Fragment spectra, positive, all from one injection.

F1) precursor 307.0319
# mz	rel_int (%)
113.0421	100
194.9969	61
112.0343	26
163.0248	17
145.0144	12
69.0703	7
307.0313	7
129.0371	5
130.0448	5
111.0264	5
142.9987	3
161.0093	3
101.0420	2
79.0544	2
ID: By mass alone: 69.0703 C5H9+. Formula candidates: C12H11N4O2S2+ 0.64. Top candidate: [M+H]+ of C12H10N4O2S2. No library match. RT = 7.5 min

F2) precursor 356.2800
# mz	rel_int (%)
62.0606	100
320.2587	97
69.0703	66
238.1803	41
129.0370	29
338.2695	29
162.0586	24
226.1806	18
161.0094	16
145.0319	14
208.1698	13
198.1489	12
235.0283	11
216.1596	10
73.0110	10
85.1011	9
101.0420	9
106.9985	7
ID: A weak lead: NAE 18:2;O2, C20H37NO4, [M+H]+. RT = 7.1 min.
Peaks: 62.0606: C2H8NO+; 69.0703: C5H9+; 85.1011: C6H13+; 198.1489: C11H20NO2+; 208.1698: C13H22NO+; 216.1596: C11H22NO3+; 226.1806: C13H24NO2+; 238.1803: C14H24NO2+; 320.2587: C20H34NO2+ (loss of 2 H2O); 338.2695: C20H36NO3+ (loss of H2O)

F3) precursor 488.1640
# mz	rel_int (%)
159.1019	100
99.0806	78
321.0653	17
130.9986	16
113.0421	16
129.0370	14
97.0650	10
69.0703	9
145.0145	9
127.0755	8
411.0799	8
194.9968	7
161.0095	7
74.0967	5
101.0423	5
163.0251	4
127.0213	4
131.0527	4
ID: By mass alone: 159.1019 C8H15O3+, 127.0755 C7H11O2+, 99.0806 C6H11O+, 97.0650 C6H9O+, 74.0967 C4H12N+, 69.0703 C5H9+. No formula scored well. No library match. RT = 9.9 min

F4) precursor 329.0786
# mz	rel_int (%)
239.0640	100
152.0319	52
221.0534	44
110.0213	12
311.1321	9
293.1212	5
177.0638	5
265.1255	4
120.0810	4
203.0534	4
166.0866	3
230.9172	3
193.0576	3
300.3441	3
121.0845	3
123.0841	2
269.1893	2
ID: [M+Na]+ of C11H18N2O6S; best candidate, uncertain: Glutamyl-S-(C3H5)-Cysteine sulfoxide, CC=C[S+]([O-])CC(NC(=O)CCC(N)C(=O)O)C(=O)O. Likely class: Carboxylic acids and derivatives. This ion alone may not settle the call. RT = 0.7 min.
Peaks: 110.0213: C3H5NNaO2+; 120.0810: C8H10N+; 152.0319: C5H7NNaO3+; 177.0638: C7H10N2NaO2+; 221.0534: C8H10N2NaO4+; 239.0640: C8H12N2NaO5+ (loss of C3H6OS)

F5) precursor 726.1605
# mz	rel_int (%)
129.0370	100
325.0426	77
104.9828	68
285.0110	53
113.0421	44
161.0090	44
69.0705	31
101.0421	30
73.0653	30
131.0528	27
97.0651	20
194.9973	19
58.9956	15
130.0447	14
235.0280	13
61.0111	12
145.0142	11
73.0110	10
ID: By mass alone: 97.0651 C6H9O+, 73.0653 C4H9O+, 69.0705 C5H9+. No formula scored well. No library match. RT = 8.5 min

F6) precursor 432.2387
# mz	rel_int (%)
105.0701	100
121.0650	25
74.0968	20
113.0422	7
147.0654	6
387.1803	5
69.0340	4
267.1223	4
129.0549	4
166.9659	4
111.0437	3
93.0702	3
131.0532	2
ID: Ion formula probably C24H34NO6+. RT = 9.5 min.
Peaks: 69.0340: C4H5O+; 74.0968: C4H12N+; 105.0701: C8H9+; 121.0650: C8H9O+; 147.0654: C6H11O4+; 387.1803: C22H27O6+ (loss of C2H7N)

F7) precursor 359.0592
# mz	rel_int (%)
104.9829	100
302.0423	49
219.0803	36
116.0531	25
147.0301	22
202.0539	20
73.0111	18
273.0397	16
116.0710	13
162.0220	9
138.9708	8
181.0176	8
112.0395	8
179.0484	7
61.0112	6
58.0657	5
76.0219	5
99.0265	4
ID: By mass alone: 116.0710 C5H10NO2+, 112.0395 C5H6NO2+, 58.0657 C3H8N+. No formula scored well. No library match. RT = 6.7 min

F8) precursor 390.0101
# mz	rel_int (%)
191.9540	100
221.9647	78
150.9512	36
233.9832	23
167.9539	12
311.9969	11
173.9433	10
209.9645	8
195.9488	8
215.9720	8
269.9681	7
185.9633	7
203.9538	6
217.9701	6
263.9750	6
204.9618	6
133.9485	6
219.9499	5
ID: Reads as inorganic or metal-containing ion. RT = 0.7 min

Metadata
Acquired on: Q Exactive
Extract: methanol-water 4:1
Material: Onions
Method: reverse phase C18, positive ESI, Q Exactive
Title: Burger ingredients common human diet
Keywords: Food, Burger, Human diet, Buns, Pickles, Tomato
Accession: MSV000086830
